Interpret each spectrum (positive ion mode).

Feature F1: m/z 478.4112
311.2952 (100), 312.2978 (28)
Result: Ion formula C26H56NO6+; adduct and structure open. Much of the strong signal is not assigned to this ion. Observed at 8.1 min.

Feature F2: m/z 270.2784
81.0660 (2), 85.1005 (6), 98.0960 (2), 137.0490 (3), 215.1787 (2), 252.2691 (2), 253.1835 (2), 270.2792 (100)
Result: Ion formula C17H36NO+; adduct and structure open. A better scan would help confirm this. Observed at 8.1 min.

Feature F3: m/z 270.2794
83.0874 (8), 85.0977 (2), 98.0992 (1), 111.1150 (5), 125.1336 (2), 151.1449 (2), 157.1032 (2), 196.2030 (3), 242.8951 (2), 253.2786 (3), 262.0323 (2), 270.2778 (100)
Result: Ion formula C17H36NO+; adduct and structure open. Observed at 8.2 min.

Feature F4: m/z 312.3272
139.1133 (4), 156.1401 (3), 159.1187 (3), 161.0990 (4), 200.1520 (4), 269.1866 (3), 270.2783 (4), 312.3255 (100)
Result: Ion formula C20H42NO+; adduct and structure open. A better scan would help confirm this. Observed at 8.2 min.

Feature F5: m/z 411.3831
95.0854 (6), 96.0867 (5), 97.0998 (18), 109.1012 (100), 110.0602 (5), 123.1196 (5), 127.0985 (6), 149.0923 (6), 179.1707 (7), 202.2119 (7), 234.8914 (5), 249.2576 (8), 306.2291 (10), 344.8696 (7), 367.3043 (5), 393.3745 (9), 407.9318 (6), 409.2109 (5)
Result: Best ion formula, uncertain: C26H51O3+. Observed at 8.3 min.
Chance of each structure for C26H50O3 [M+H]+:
octyl (Z,12R)-12-hydroxyoctadec-9-enoate, CCCCCCCCOC(=O)CCCCCCCC=CCC(O)CCCCCC (0.05)
4-hydroxy-oxacycloheptacosan-2-one, O=C1CC(O)CCCCCCCCCCCCCCCCCCCCCCCO1 (0.04)
3-oxohexacosanoic acid, CCCCCCCCCCCCCCCCCCCCCCCC(=O)CC(=O)O (0.04)
not listed (0.87)

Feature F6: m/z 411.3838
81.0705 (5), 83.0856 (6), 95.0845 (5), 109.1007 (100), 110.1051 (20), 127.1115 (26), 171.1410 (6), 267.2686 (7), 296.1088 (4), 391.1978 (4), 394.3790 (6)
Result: Ion formula C26H51O3+; adduct and structure open. A better scan would help confirm this. Observed at 8.3 min.

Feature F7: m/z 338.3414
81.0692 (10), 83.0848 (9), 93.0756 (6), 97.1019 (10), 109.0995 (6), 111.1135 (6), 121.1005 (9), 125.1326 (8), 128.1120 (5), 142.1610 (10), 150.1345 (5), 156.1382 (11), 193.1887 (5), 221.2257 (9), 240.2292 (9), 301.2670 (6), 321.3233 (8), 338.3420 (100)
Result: Main product ions: 156.1382 C9H18NO+, 97.1019 C7H13+, 81.0692 C6H9+. Best ion formula, uncertain: C22H44NO+. Observed at 8.3 min.

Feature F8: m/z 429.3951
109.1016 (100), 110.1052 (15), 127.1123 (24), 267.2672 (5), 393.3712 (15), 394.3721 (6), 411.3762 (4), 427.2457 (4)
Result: Best ion formula, uncertain: C26H53O4+. A better scan would help confirm this. Observed at 8.3 min.

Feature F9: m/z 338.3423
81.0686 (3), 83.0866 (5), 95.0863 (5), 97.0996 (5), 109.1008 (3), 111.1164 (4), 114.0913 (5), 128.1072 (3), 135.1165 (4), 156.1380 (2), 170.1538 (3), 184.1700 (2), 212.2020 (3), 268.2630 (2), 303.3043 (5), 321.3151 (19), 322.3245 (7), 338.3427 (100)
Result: Precursor loses NH3 to 321.3151, H2O + NH3 to 303.3043. A weak lead: FA 22:1 amide, C22H43NO, [M+H]+. Observed at 8.3 min.

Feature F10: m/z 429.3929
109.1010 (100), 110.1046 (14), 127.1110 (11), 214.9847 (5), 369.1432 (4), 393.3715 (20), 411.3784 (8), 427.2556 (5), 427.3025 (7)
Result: Precursor loses 2 H2O to 393.3715. Best ion formula, uncertain: C26H53O4+. A better scan would help confirm this. Observed at 8.3 min.

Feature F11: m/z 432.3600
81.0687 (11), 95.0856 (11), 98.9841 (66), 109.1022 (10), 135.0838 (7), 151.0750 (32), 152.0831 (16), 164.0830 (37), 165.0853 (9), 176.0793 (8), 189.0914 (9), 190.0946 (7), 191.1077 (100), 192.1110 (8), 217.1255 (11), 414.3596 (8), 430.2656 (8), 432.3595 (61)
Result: Low-mass fragments fit 95.0856 C7H11+. Observed at 8.4 min.

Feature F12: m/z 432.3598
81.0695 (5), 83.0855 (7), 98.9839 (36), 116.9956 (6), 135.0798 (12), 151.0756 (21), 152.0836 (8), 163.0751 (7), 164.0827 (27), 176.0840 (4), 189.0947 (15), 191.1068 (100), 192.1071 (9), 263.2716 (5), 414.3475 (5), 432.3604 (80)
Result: Low-mass fragments fit 151.0756 C9H11O2+, 83.0855 C6H11+. Observed at 8.4 min.

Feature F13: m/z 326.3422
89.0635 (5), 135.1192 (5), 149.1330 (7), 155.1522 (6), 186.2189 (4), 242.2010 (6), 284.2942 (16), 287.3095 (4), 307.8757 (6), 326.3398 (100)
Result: Precursor loses C3H6 to 284.2942. Observed at 8.4 min.

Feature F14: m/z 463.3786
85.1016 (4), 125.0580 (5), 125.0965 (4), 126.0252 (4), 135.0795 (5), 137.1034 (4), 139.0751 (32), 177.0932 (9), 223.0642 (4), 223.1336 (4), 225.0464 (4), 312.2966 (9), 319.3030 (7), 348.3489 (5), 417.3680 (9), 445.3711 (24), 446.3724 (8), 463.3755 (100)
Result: Low-mass fragments fit 125.0965 C8H13O+, 85.1016 C6H13+. Observed at 8.4 min.

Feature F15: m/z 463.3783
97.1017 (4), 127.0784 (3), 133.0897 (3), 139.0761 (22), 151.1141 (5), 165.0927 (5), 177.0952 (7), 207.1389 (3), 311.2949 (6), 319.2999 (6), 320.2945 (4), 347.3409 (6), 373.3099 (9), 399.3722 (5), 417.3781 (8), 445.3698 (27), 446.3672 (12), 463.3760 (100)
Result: Ion formula C29H51O4+; adduct and structure open. Observed at 8.5 min.

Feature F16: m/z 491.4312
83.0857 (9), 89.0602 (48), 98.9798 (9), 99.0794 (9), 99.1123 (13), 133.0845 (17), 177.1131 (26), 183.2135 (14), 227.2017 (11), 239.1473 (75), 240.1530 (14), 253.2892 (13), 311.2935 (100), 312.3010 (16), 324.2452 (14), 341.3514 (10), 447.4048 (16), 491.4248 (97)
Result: Low-mass fragments fit 89.0602 C4H9O2+, 83.0857 C6H11+. Often a marker: 89.0602 (polyethylene glycol unit); isomers are possible. Observed at 8.5 min.

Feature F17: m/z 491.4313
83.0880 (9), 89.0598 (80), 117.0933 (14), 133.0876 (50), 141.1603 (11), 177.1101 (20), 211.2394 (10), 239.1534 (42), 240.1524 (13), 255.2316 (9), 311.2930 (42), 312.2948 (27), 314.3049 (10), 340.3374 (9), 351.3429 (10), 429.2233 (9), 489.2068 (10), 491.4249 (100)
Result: Low-mass fragments fit 89.0598 C4H9O2+. Often a marker: 89.0598 (polyethylene glycol unit); isomers are possible. Observed at 8.5 min.

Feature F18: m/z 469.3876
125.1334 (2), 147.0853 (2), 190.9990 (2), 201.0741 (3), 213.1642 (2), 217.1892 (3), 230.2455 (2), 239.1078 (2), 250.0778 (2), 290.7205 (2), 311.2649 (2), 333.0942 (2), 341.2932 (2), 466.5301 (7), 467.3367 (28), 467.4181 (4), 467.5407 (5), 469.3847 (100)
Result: Best ion formula, uncertain: C26H54NaO5+. This ion alone may not settle the call. Observed at 8.5 min.

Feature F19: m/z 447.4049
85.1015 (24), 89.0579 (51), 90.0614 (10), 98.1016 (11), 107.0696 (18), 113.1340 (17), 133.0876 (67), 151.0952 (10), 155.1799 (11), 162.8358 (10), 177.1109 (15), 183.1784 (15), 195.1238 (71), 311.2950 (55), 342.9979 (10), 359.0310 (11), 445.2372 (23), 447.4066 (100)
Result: Best ion formula, uncertain: C26H55O5+. A better scan would help confirm this. Observed at 8.5 min.

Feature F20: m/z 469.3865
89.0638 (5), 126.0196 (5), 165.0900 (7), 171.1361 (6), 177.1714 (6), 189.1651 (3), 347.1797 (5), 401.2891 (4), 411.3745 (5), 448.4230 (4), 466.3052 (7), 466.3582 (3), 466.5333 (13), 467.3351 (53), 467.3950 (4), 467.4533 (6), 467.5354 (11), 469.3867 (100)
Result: Best ion formula, uncertain: C26H54NaO5+. This ion alone may not settle the call. Observed at 8.5 min.

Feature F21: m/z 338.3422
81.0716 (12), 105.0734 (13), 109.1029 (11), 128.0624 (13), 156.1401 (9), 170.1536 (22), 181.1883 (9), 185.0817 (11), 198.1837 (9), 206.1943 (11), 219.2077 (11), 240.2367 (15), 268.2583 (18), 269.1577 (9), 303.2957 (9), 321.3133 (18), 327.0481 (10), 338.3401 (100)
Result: Ion C22H44NO+, likely [M+H]+ of C22H43NO; structure open. Observed at 8.5 min.

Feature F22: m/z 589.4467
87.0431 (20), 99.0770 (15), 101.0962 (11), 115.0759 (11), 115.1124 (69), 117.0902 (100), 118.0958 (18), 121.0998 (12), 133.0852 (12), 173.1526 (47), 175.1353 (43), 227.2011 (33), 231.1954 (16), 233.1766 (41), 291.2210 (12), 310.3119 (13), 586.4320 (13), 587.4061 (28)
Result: Best ion formula, uncertain: C36H61O6+. A better scan would help confirm this. Observed at 8.6 min.

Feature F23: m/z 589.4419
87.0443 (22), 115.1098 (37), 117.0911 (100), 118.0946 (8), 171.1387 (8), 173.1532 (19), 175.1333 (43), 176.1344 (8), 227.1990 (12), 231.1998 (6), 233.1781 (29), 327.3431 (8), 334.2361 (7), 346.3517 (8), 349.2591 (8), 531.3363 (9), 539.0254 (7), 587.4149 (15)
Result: Low-mass fragments fit 171.1387 C10H19O2+, 117.0911 C6H13O2+, 87.0443 C4H7O2+. Observed at 8.6 min.

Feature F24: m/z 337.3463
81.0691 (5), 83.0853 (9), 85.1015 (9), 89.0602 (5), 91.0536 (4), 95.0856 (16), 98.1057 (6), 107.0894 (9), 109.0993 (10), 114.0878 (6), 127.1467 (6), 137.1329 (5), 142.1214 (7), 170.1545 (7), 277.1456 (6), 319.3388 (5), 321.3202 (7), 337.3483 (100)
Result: Fragments: 95.0856 C7H11+, 83.0853 C6H11+. Best ion formula, uncertain: C23H45O+. Observed at 8.6 min.

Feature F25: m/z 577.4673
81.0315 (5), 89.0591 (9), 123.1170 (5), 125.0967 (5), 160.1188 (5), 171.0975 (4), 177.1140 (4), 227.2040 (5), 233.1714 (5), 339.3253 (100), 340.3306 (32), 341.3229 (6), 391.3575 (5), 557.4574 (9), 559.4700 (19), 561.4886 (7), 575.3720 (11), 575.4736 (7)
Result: Best ion formula, uncertain: C32H65O8+. Observed at 8.6 min.
Chance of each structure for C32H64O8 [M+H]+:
CCCCCCCCCCCCCCCCCC(=O)OCCCCOCCOCCOCCOCCOCCO (0.17)
not listed (0.83)

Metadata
Source: Homo sapiens
Instrument: maXis
Study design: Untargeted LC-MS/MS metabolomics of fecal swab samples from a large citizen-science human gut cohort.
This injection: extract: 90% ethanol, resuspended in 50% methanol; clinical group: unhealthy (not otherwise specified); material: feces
Project: AmericanGut3K dataset
